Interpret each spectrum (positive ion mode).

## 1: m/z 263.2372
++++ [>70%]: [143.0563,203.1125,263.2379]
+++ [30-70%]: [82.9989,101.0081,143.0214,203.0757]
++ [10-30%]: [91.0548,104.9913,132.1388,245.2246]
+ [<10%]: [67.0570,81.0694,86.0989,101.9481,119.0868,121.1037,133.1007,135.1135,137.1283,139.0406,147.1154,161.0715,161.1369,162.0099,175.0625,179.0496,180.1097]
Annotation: Low-mass fragments fit 91.0548 C7H7+, 81.0694 C6H9+. No formula scored well. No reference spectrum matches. Elutes at 4.1 min.

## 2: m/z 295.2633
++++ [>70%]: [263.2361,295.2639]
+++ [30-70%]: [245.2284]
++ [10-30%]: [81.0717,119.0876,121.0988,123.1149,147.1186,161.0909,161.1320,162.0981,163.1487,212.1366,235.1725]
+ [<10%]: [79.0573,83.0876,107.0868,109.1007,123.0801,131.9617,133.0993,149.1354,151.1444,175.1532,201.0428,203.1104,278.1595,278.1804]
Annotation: The ion is C19H35O2+. Elutes at 4.1 min.

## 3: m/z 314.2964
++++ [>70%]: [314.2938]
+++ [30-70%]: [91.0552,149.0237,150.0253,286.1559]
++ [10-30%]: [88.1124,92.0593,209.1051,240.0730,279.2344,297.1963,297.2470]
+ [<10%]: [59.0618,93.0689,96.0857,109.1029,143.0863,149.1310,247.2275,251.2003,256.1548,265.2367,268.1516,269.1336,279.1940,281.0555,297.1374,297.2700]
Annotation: Tentative composition C19H38NO2+. What was isolated is the M+2 isotope of that ion. Elutes at 4.1 min.

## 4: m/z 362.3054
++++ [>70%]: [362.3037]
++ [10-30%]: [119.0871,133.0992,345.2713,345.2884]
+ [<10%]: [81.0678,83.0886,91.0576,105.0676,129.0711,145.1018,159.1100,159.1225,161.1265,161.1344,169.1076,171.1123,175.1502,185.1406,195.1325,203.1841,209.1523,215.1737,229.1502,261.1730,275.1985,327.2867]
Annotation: The ion is C23H40NO2+. Elutes at 4.2 min.

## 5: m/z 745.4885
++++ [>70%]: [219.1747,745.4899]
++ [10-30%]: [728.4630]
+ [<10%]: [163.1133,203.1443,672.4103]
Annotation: Tentatively CC(C)(C)c1cc(Cn2c(=O)n(Cc3cc(C(C)(C)C)c(O)c(C(C)(C)C)c3)c(=O)n(Cc3cc(C(C)(C)C)c(O)c(C(C)(C)C)c3)c2=O)ccc1O (C44H61N3O6, [M+NH4]+). Class: Benzene and substituted derivatives. Elutes at 4.2 min.
Fragment ions: m/z 745.4899 C44H65N4O6+ (precursor); m/z 728.4630 C44H62N3O6+ (NH3 lost); m/z 219.1747 C15H23O+
Ranked candidates for C44H61N3O6 [M+NH4]+: CC(C)(C)c1cc(Cn2c(=O)n(Cc3cc(C(C)(C)C)c(O)c(C(C)(C)C)c3)c(=O)n(Cc3cc(C(C)(C)C)c(O)c(C(C)(C)C)c3)c2=O)ccc1O 0.67; something else 0.33

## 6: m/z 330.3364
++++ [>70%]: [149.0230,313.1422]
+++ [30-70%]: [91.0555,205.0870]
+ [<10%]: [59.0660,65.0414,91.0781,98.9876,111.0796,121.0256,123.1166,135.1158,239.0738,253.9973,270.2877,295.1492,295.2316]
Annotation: Tentative composition C20H44NO2+. Much of the strong signal is not assigned to this ion. Elutes at 4.2 min.

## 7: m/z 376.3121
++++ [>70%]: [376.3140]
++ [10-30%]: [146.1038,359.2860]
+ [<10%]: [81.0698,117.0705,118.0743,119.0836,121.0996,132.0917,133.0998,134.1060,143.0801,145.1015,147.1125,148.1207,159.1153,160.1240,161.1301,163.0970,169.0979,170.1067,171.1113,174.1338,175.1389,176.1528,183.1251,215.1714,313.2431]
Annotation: Neutral losses: NH3 to 359.2860. Low-mass fragments fit 147.1125 C6H15N2O2+, 145.1015 C11H13+, 117.0705 C9H9+, 81.0698 C6H9+. No formula scored well. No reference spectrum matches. Elutes at 4.2 min.

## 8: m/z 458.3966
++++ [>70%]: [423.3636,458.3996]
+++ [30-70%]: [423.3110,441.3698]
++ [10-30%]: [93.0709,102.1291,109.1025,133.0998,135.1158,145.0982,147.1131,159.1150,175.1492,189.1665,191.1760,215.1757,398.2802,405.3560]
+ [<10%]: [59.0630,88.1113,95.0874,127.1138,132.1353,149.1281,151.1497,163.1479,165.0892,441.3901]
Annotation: Tentative composition C30H52NO2+. This scan alone may not settle the call. Elutes at 4.3 min.

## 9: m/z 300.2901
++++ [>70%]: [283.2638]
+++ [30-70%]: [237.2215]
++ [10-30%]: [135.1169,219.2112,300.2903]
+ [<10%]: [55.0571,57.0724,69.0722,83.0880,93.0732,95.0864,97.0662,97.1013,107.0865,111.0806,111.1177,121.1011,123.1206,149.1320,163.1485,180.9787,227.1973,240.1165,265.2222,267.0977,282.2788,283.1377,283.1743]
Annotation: A weak lead: FA 16:1 ethyl ester, C18H34O2, [M+NH4]+. Elutes at 4.3 min.
Fragment ions: m/z 300.2903 C18H38NO2+ (precursor); m/z 283.2638 C18H35O2+ (NH3 lost); m/z 282.2788 C18H36NO+ (H2O lost); m/z 237.2215 C16H29O+ (C2H9NO lost); m/z 219.2112 C16H27+ (C2H11NO2 lost); m/z 163.1485 C12H19+; m/z 149.1320 C11H17+; m/z 135.1169 C10H15+; m/z 121.1011 C9H13+

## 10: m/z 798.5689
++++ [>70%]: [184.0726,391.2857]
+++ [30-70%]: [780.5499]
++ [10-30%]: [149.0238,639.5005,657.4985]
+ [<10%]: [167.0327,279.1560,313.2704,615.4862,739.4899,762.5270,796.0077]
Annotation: Tentative composition C44H81NO9P+. This scan alone may not settle the call. Elutes at 4.3 min.
Fragment ions: m/z 780.5499 C44H79NO8P+ (H2O lost); m/z 739.4899 C41H72O9P+ (C3H9N lost); m/z 391.2857 C24H39O4+; m/z 184.0726 C5H15NO4P+; m/z 149.0238 C8H5O3+

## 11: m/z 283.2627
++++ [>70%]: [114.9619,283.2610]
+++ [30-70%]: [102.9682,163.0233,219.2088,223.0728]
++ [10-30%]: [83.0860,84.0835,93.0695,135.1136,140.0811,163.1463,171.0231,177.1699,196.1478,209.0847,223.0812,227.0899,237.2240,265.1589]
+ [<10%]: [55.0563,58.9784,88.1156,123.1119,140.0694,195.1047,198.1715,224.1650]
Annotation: Low-mass fragments fit 83.0860 C6H11+. No formula scored well. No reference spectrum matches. Elutes at 4.3 min.

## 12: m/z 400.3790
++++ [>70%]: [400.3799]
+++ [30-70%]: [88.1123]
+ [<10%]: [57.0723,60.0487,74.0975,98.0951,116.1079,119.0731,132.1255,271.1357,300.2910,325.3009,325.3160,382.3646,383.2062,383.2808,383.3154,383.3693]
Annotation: Ion C24H50NO3+, likely [M+H]+ of C24H49NO3; structure open. Elutes at 4.3 min.
Fragment ions: m/z 400.3799 C24H50NO3+ (precursor); m/z 300.2910 C18H38NO2+; m/z 116.1079 C6H14NO+; m/z 88.1123 C5H14N+; m/z 74.0975 C4H12N+
Ranked candidates for C24H49NO3 [M+H]+: N,N-bis(2-hydroxypropyl)octadecanamide, CCCCCCCCCCCCCCCCCC(=O)N(CC(C)O)CC(C)O 0.10; N,N-bis(3-hydroxypropyl)octadecanamide, CCCCCCCCCCCCCCCCCC(=O)N(CCCO)CCCO 0.06; something else 0.84

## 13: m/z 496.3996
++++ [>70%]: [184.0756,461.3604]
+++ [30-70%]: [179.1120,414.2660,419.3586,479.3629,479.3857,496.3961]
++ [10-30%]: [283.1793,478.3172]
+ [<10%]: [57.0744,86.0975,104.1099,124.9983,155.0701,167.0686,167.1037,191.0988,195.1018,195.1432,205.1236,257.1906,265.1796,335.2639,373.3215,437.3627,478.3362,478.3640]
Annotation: Tentative formulas, best first: C29H54NO5+ 0.51. If C29H54NO5+: peaks explained: 461.3604 C29H49O4+, 437.3627 C27H49O4+, 265.1796 C16H25O3+, 257.1906 C18H25O+, 205.1236 C13H17O2+, 195.1018 C11H15O3+, 184.0756 C12H10NO+, 155.0701 C8H11O3+. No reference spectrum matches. Elutes at 4.4 min.

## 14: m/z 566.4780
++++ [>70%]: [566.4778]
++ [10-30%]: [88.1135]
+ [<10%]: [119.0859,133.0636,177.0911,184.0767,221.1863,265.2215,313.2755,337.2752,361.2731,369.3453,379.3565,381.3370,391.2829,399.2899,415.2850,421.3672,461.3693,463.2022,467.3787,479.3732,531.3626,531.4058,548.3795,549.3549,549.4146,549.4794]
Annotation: Low-mass fragments fit 119.0859 C9H11+. No formula scored well. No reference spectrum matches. Elutes at 4.4 min.

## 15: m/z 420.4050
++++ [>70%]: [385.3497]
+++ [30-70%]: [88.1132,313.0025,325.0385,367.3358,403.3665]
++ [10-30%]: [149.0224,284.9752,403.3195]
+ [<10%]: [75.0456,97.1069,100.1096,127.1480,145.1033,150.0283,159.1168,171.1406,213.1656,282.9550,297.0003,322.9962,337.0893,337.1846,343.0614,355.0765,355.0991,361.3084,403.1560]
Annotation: Low-mass fragments fit 159.1168 C12H15+, 127.1480 C9H19+, 88.1132 C5H14N+. No formula scored well. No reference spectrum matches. Elutes at 4.4 min.

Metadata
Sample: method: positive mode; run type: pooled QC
Title: Metabolomics Workbench ST000674 - GNPS - Bmal1-ethanol based diet and liver injury
MassIVE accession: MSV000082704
